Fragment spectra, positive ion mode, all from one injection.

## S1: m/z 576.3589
strong (>30%): 117.0543 [C5H9O3+] 133.0853 [C6H13O3+]
medium (5-30%): 87.0434 [C4H7O2+] 89.0590 [C4H9O2+] 115.8367 119.0566 161.0798 [C7H13O4+] 177.1116 [C8H17O4+] 184.0724 202.7858 203.0647 234.0753 [C12H12NO4+] 239.9733 335.1218 389.9084 476.1586 488.1923 498.1801 508.1661 535.2618 558.2018
weak (<5%): 72.0259 90.9711 111.9399 198.0961 [C6H16NO6+] 259.9659 323.7852 427.8250
-> Tentative composition C25H54NO13+. Confidence 0.58. Observed at 270 s.

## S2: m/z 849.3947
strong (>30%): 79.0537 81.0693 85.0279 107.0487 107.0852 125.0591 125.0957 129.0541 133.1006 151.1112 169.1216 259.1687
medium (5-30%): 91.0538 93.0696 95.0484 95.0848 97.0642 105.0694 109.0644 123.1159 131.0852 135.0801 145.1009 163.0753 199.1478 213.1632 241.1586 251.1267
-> Small ions: 169.1216 C10H17O2+, 151.1112 C10H15O+, 145.1009 C11H13+, 135.0801 C9H11O+, 133.1006 C10H13+, 131.0852 C10H11+, 129.0541 C6H9O3+, 125.0957 C8H13O+, 125.0591 C7H9O2+, 123.1159 C9H15+, 109.0644 C7H9O+, 107.0852 C8H11+, 107.0487 C7H7O+, 105.0694 C8H9+, 97.0642 C6H9O+, 95.0848 C7H11+, 95.0484 C6H7O+, 93.0696 C7H9+, 91.0538 C7H7+, 85.0279 C4H5O2+, 81.0693 C6H9+, 79.0537 C6H7+. Observed at 291 s.

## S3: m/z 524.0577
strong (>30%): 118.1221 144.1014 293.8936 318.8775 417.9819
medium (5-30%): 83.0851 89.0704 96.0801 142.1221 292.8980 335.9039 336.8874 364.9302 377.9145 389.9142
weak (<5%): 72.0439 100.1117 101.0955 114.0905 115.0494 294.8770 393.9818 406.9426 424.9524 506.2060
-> Candidate ion formulas, none certain: C22H24BrClN3O5+ 0.08. Small ions: 144.1014 C7H14NO2+, 142.1221 C8H16NO+, 118.1221 C6H16NO+, 96.0801 C6H10N+, 89.0704 C3H9N2O+, 83.0851 C6H11+. Observed at 320 s.

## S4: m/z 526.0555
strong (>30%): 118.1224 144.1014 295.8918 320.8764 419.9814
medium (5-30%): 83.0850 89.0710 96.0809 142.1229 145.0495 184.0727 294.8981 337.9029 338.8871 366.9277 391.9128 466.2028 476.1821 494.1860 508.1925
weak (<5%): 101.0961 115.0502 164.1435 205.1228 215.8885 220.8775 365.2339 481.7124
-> Small ions: 144.1014 C7H14NO2+, 118.1224 C6H16NO+, 96.0809 C6H10N+, 89.0710 C3H9N2O+, 83.0850 C6H11+. Observed at 320 s.

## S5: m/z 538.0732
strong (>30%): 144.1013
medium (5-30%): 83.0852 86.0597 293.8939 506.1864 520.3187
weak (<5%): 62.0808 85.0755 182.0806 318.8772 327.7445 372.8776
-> Small ions: 144.1013 C7H14NO2+, 86.0597 C4H8NO+, 83.0852 C6H11+. Observed at 322 s.

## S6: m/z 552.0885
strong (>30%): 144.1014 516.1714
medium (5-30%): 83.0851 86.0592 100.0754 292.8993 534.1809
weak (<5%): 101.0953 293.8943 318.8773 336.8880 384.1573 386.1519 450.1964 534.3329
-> Small ions: 144.1014 C7H14NO2+, 100.0754 C5H10NO+, 86.0592 C4H8NO+, 83.0851 C6H11+. Observed at 327 s.

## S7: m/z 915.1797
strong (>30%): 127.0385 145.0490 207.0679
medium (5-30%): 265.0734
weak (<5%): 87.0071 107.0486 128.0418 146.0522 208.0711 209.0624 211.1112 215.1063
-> Small ions: 145.0490 C6H9O4+, 127.0385 C6H7O3+. Observed at 400 s.

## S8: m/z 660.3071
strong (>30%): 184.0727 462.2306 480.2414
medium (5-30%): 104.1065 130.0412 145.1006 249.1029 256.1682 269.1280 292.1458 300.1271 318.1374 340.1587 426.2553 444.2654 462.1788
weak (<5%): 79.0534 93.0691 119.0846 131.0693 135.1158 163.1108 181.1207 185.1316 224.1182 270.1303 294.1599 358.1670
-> Losses from the precursor: C6H12O6 to 480.2414. Small ions: 145.1006 C11H13+, 104.1065 C5H14NO+. Observed at 451 s.

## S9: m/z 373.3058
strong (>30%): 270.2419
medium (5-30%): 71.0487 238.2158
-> Candidate ion formulas, none certain: C20H41N2O4+ 0.85. The first would be C20H40N2O4 as [M+H]+. Under C20H41N2O4+: assigned ions: 270.2419 C16H32NO2+, 238.2158 C15H28NO+, 71.0487 C4H7O+. Observed at 468 s.

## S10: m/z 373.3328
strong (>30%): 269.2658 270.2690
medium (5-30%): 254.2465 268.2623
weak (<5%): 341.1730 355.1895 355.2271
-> Tentative composition C21H43N2O3+. What was isolated is the M+2 isotope of that ion. Observed at 510 s.

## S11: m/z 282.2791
strong (>30%): 282.2781 [precursor]
medium (5-30%): 252.2676 [C17H34N+ loss of CH2O] 264.2678 [C18H34N+ loss of H2O]
weak (<5%): 69.0694 [C5H9+] 81.0692 [C6H9+] 83.0485 [C5H7O+ loss of C13H29N] 83.0848 [C6H11+ loss of C12H25NO] 93.0690 [C7H9+ loss of C11H27NO] 95.0849 [C7H11+ loss of C11H25NO] 97.1005 [C7H13+ loss of C11H23NO] 107.0848 [C8H11+ loss of C10H25NO] 109.1003 [C8H13+ loss of C10H23NO] 121.1001 [C9H13+ loss of C9H23NO] 123.1158 [C9H15+ loss of C9H21NO] 135.1157 [C10H15+ loss of C8H21NO] 149.1318 [C11H17+ loss of C7H19NO] 222.1475 262.0396 265.2144 265.2505 266.0327
-> Likely the lipid SPB 18:1;O2 (C18H37NO2, [M+H-H2O]+). Confidence 0.79. Observed at 515 s.

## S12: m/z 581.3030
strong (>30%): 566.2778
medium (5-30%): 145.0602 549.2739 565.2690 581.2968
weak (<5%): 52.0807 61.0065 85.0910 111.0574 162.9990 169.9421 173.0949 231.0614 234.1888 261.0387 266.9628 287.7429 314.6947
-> Tentative composition C35H39N4O4+. What was isolated is the M+2 isotope of that ion. Observed at 693 s.

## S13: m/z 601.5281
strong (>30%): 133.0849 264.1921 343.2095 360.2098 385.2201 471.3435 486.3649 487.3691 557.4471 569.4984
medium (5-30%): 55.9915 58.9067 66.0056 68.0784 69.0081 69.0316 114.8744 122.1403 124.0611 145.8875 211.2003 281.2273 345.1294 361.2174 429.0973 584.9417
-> Small ions: 133.0849 C6H13O3+, 69.0081 C2HN2O+. Observed at 747 s.

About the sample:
Source given for the study: environmental samples
Instrument: LTQ Orbitrap Elite
Preparation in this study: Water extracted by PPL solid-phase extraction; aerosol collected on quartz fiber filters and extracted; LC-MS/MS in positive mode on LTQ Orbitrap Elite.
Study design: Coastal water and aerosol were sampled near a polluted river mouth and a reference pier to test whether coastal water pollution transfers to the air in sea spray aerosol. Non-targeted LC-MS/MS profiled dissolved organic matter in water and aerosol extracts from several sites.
Setting: surf zone
Method: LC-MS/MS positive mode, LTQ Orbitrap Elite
Extract: PPL solid-phase extraction
Latitude and longitude as deposited: 32.63 N, 117.14 W
Material: seawater or river water
Dataset: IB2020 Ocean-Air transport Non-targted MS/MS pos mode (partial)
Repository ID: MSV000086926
